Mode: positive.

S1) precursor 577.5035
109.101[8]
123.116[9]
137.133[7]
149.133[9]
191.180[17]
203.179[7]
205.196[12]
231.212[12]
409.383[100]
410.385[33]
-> Low-mass fragments fit 149.133 C11H17+, 137.133 C10H17+. Tentative formulas, best first: C40H65O2+, score 0.27. Retention 1061 s.

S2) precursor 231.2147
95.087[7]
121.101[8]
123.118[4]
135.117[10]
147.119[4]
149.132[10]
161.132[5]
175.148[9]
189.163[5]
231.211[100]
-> Low-mass fragments fit 95.087 C7H11+. Retention 1064 s.

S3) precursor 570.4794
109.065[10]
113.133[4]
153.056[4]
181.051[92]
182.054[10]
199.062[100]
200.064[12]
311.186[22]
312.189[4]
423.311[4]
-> Ion formula probably C33H64NO6+. A better scan would help confirm this. Retention 1063 s.
Structure candidates for C33H60O6 [M+NH4]+, most likely first: tris(2-ethylhexyl) cyclohexane-1,2,4-tricarboxylate, CCCCC(CC)COC(=O)C1CCC(C(=O)OCC(CC)CCCC)C(C(=O)OCC(CC)CCCC)C1: 0.10; tris(2-ethylhexyl) cyclohexane-1,2,3-tricarboxylate, CCCCC(CC)COC(=O)C1CCCC(C(=O)OCC(CC)CCCC)C1C(=O)OCC(CC)CCCC: 0.06; tris(2-ethylhexyl) cyclohexane-1,3,5-tricarboxylate, CCCCC(CC)COC(=O)C1CC(C(=O)OCC(CC)CCCC)CC(C(=O)OCC(CC)CCCC)C1: 0.05; trioctyl cyclohexane-1,3,5-tricarboxylate, CCCCCCCCOC(=O)C1CC(C(=O)OCCCCCCCC)CC(C(=O)OCCCCCCCC)C1: 0.03; other: 0.76

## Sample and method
Source given for the study: eudicotyledons
MS platform: Maxis II q-TOF
Preparation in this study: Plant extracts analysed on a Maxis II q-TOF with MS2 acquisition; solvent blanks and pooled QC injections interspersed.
This injection: material: stem
Project: Various plant parts
Keywords: Euphorbia, LC-MS
